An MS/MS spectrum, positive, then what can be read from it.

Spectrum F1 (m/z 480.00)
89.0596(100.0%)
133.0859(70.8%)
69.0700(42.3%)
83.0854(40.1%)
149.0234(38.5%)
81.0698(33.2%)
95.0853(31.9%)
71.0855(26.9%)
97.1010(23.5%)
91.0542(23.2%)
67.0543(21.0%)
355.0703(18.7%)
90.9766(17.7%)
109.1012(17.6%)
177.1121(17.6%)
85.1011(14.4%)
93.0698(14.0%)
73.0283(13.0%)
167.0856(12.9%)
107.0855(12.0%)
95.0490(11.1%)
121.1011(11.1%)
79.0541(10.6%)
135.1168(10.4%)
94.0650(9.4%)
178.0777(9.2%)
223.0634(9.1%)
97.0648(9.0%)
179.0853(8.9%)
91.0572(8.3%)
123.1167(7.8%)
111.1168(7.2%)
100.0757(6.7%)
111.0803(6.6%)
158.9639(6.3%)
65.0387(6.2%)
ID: By mass alone: 135.1168 C10H15+, 133.0859 C6H13O3+, 123.1167 C9H15+, 121.1011 C9H13+, 111.1168 C8H15+, 111.0803 C7H11O+, 109.1012 C8H13+, 107.0855 C8H11+, 100.0757 C5H10NO+, 97.1010 C7H13+, 97.0648 C6H9O+, 95.0853 C7H11+, 95.0490 C6H7O+, 94.0650 C6H8N+, 93.0698 C7H9+, 91.0542 C7H7+, 89.0596 C4H9O2+, 85.1011 C6H13+, 83.0854 C6H11+, 81.0698 C6H9+, 79.0541 C6H7+, 73.0283 C3H5O2+, 71.0855 C5H11+, 69.0700 C5H9+, 67.0543 C5H7+, 65.0387 C5H5+. Possible markers: 133.0859 (polyethylene glycol unit), 91.0542 (benzyl or tropylium), 89.0596 (polyethylene glycol unit). Formula: undetermined. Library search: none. Observed at 21.0 min.

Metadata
Organism listed for the study: Water
Study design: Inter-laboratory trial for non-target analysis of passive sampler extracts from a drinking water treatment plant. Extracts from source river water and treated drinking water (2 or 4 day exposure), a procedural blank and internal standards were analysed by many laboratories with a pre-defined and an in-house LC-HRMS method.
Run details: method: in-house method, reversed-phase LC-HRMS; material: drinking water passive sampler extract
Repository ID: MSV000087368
